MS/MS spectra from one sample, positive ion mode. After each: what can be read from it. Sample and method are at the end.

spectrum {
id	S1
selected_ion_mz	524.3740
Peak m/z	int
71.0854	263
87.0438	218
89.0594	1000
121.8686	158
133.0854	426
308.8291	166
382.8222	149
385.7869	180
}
Best ion formula, uncertain: C26H55NO7P+. Class: Glycerophospholipids. This scan alone may not settle the call. Confidence 0.90. The spectrum may be mixed. It comes off at 210 s. CE 35.
Peaks:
87.0438: C4H7O2+
71.0854: C5H11+

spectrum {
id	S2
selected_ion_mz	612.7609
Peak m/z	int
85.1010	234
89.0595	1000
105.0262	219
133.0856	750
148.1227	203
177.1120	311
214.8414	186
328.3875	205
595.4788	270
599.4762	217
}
No annotation. The spectrum may be mixed. It comes off at 210 s. CE 35.

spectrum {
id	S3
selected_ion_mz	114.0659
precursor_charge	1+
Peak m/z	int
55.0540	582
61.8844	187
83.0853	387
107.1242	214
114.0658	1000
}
Best ion formula, uncertain: C4H8N3O+. It comes off at 210 s. CE 35.

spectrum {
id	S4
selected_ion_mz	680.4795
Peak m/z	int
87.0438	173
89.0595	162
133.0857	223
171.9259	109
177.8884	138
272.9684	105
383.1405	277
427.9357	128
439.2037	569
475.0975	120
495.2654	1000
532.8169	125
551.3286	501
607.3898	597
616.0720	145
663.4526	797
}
[M+NH4]+ of C42H63O4P; probably Tris(2,4-di-tert-butylphenyl)phosphate, CC(C)(C)c1ccc(OP(=O)(Oc2ccc(C(C)(C)C)cc2C(C)(C)C)Oc2ccc(C(C)(C)C)cc2C(C)(C)C)c(C(C)(C)C)c1 or a near isomer. Confidence 0.88. It comes off at 211 s. CE 35.
Structure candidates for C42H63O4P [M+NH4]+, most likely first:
Tris(2,4-di-tert-butylphenyl)phosphate, CC(C)(C)c1ccc(OP(=O)(Oc2ccc(C(C)(C)C)cc2C(C)(C)C)Oc2ccc(C(C)(C)C)cc2C(C)(C)C)c(C(C)(C)C)c1 0.40
other 0.60
Peaks:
663.4526: C42H64O4P+ (loss of NH3)
607.3898: C38H56O4P+ (loss of C4H11N)
551.3286: C34H48O4P+
495.2654: C30H40O4P+
439.2037: C26H32O4P+
383.1405: C22H24O4P+

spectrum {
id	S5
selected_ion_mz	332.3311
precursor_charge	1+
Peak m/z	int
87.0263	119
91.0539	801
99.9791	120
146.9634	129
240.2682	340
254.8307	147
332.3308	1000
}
Tentatively Benzyl-dimethyl-tetradecylammonium, CCCCCCCCCCCCCC[N+](C)(C)Cc1ccccc1 or a related isomer (C23H42N, [M]+). Class: Benzene and substituted derivatives. Confidence 0.56. It comes off at 212 s. CE 35.
Structure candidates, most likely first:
Benzyl-dimethyl-tetradecylammonium, CCCCCCCCCCCCCC[N+](C)(C)Cc1ccccc1 as [M]+ 0.56
Piptamine(antibiotic), CCCCCCCCCCCCCCCN(C)Cc1ccccc1 as [M+H]+ 0.06
N-benzylhexadecan-1-amine, CCCCCCCCCCCCCCCCNCc1ccccc1 as [M+H]+ 0.06
other 0.32
Peaks:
332.3308: precursor
240.2682: C16H34N+ (loss of C7H8)
91.0539: C7H7+

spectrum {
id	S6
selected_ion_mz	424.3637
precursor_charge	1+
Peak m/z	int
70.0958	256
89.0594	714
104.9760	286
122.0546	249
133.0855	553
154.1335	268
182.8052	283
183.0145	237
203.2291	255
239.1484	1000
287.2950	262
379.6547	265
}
Tentatively Laureth-5, CCCCCCCCCCCCOCCOCCOCCOCCOCCO or a related isomer (C22H46O6, [M+NH4]+). Confidence 0.57. It comes off at 212 s. CE 35.
Structure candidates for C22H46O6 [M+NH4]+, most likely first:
Laureth-5, CCCCCCCCCCCCOCCOCCOCCOCCOCCO 0.57
other 0.43
Peaks:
287.2950: C18H39O2+
239.1484: C10H23O6+

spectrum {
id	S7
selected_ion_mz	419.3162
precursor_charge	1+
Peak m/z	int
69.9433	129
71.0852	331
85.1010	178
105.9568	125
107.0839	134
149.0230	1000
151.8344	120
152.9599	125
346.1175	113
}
[M+H]+ of C26H42O4; probably Diisononyl phthalate, CC(C)CCCCCCOC(=O)c1ccccc1C(=O)OCCCCCCC(C)C or a near isomer. Class: Benzene and substituted derivatives. Confidence 0.80. It comes off at 213 s. CE 35.
Structure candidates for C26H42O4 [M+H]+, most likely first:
Diisononyl phthalate, CC(C)CCCCCCOC(=O)c1ccccc1C(=O)OCCCCCCC(C)C 0.20
Bis(3,5,5-trimethylhexyl) phthalate, CC(CCOC(=O)c1ccccc1C(=O)OCCC(C)CC(C)(C)C)CC(C)(C)C 0.09
bis(2,4-dimethylheptyl) benzene-1,2-dicarboxylate, CCCC(C)CC(C)COC(=O)c1ccccc1C(=O)OCC(C)CC(C)CCC 0.05
Dinonyl phthalate, CCCCCCCCCOC(=O)c1ccccc1C(=O)OCCCCCCCCC 0.04
other 0.62
Peaks:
149.0230: C8H5O3+
107.0839: C8H11+
85.1010: C6H13+
71.0852: C5H11+

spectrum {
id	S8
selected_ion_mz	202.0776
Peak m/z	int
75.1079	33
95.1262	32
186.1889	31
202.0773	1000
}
Reads as inorganic or metal-containing ion. This scan alone may not settle the call. Confidence 0.78. It comes off at 213 s. CE 35.

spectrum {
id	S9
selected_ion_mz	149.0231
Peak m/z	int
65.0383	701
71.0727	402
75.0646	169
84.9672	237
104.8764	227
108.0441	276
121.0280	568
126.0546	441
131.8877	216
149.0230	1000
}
Composition C8H5O3+; not identified further. May be an in-source fragment. It comes off at 213 s. CE 35.

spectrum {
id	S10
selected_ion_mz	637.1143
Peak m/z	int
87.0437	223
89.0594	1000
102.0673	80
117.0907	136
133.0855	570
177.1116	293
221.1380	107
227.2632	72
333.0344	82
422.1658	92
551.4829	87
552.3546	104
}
Formula candidates: C31H25O15+, score 0.15. The spectrum may be mixed. It comes off at 214 s. CE 35.

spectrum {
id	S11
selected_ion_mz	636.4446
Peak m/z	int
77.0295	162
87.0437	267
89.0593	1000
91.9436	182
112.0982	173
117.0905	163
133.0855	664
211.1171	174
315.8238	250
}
Not annotated. The spectrum may be mixed. It comes off at 214 s. CE 35.

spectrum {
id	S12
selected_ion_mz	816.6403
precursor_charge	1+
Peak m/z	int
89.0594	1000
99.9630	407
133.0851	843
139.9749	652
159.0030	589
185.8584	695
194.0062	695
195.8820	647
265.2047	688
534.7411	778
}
Composition C42H90NO13+; not identified further. This scan alone may not settle the call. Confidence 0.97. It comes off at 214 s. CE 35.
Peaks:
133.0851: C6H13O3+
89.0594: C4H9O2+

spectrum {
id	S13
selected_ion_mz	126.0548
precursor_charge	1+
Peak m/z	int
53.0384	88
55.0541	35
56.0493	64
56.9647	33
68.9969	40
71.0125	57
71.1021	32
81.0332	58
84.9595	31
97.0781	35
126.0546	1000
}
Best ion formula, uncertain: C6H8NO2+. Confidence 0.86. It comes off at 214 s. CE 35.
Peaks:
126.0546: precursor
81.0332: C5H5O+ (loss of CH3NO)
71.0125: C3H3O2+ (loss of C3H5N)
68.9969: C3HO2+ (loss of C3H7N)
56.0493: C3H6N+ (loss of C3H2O2)
55.0541: C4H7+ (loss of C2HNO2)
53.0384: C4H5+ (loss of C2H3NO2)

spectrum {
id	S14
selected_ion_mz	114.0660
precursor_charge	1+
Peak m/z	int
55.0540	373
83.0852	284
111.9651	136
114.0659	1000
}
Best ion formula, uncertain: C4H8N3O+. It comes off at 214 s. CE 35.

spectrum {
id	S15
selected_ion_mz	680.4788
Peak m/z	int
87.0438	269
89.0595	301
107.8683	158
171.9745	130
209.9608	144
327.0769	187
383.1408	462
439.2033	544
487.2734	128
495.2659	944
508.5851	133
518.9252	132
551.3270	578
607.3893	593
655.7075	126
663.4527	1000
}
[M+NH4]+ of C42H63O4P; best candidate, uncertain: Tris(2,4-di-tert-butylphenyl)phosphate, CC(C)(C)c1ccc(OP(=O)(Oc2ccc(C(C)(C)C)cc2C(C)(C)C)Oc2ccc(C(C)(C)C)cc2C(C)(C)C)c(C(C)(C)C)c1. Class: Organic phosphoric acids and derivatives. Confidence 0.69. It comes off at 214 s. CE 35.
Structure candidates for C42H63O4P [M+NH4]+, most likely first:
Tris(2,4-di-tert-butylphenyl)phosphate, CC(C)(C)c1ccc(OP(=O)(Oc2ccc(C(C)(C)C)cc2C(C)(C)C)Oc2ccc(C(C)(C)C)cc2C(C)(C)C)c(C(C)(C)C)c1 0.69
tris(3,5-ditert-butylphenyl) phosphate, CC(C)(C)c1cc(OP(=O)(Oc2cc(C(C)(C)C)cc(C(C)(C)C)c2)Oc2cc(C(C)(C)C)cc(C(C)(C)C)c2)cc(C(C)(C)C)c1 0.04
other 0.27
Peaks:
663.4527: C42H64O4P+ (loss of NH3)
607.3893: C38H56O4P+ (loss of C4H11N)
551.3270: C34H48O4P+
495.2659: C30H40O4P+
439.2033: C26H32O4P+
383.1408: C22H24O4P+

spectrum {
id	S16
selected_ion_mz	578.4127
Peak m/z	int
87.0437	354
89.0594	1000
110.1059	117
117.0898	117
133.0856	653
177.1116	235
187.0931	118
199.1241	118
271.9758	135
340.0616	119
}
Unknown. The spectrum may be mixed. It comes off at 214 s. CE 35.

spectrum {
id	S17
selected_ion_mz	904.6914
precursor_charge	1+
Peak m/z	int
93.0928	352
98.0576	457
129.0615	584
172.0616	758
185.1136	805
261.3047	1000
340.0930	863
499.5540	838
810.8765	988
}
Best ion formula, uncertain: C46H98NO15+. This scan alone may not settle the call. Some main peaks are unassigned, so the spectrum may be mixed. It comes off at 215 s. CE 35.

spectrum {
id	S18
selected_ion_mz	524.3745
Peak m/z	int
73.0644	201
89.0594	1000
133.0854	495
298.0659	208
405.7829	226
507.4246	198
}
Best ion formula, uncertain: C26H55NO7P+. Class: Glycerophospholipids. This scan alone may not settle the call. Confidence 0.90. The spectrum may be mixed. It comes off at 215 s. CE 35.
Peaks:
73.0644: C4H9O+

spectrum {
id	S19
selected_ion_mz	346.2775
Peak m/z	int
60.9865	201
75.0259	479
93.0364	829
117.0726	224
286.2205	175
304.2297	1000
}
Losses from the precursor: C3H6 to 304.2297. Formula candidates: C19H40NO2S+, score 0.18. It comes off at 215 s. CE 35.

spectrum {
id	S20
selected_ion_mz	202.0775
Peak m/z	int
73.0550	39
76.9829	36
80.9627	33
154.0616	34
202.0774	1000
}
Reads as inorganic or metal-containing ion. This scan alone may not settle the call. Confidence 0.78. It comes off at 216 s. CE 35.

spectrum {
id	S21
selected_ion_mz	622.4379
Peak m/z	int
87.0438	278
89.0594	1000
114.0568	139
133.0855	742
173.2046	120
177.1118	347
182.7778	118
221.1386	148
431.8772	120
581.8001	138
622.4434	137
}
Not annotated. The spectrum may be mixed. It comes off at 216 s. CE 35.

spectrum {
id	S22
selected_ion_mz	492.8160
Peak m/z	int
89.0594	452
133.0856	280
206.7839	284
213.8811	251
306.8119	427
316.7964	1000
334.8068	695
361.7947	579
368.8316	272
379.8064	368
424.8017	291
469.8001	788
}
Reads as inorganic or metal-containing ion. Confidence 0.80. It comes off at 216 s. CE 35.

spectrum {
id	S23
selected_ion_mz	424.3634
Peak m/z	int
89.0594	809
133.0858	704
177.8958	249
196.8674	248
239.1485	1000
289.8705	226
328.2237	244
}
[M+NH4]+ of C22H46O6; probably Laureth-5, CCCCCCCCCCCCOCCOCCOCCOCCOCCO or a near isomer. Class: Organooxygen compounds. Confidence 0.74. It comes off at 217 s. CE 35.
Structure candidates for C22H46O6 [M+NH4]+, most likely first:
Laureth-5, CCCCCCCCCCCCOCCOCCOCCOCCOCCO 0.23
CCCCCCCCCCC(C)OCCOCCOCCOCCOCCO 0.17
CCCCCCCCCC(CC)OCCOCCOCCOCCOCCO 0.09
CCCCCCCC(CCCC)OCCOCCOCCOCCOCCO 0.04
other 0.47
Peaks:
239.1485: C10H23O6+

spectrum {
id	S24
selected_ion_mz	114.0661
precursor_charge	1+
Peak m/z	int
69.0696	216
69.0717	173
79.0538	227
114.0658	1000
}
Composition C4H8N3O+; not identified further. This scan alone may not settle the call. It comes off at 217 s. CE 35.

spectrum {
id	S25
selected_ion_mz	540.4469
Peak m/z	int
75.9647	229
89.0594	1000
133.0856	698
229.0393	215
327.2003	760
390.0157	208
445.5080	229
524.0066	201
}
Tentatively CCCCCCCCCCCCCCOCCOCCOCCOCCOCCOCCOCCO or a related isomer (C28H58O8, [M+NH4]+). Class: Organooxygen compounds. Confidence 0.51. It comes off at 218 s. CE 35.
Structure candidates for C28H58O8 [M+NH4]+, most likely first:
CCCCCCCCCCCCCCOCCOCCOCCOCCOCCOCCOCCO 0.35
other 0.65
Peaks:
327.2003: C14H31O8+

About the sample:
Instrument: Obitrap ID-X Tribrid
Run details: method: HILIC, positive ESI, metabolomics; run type: blank
Title: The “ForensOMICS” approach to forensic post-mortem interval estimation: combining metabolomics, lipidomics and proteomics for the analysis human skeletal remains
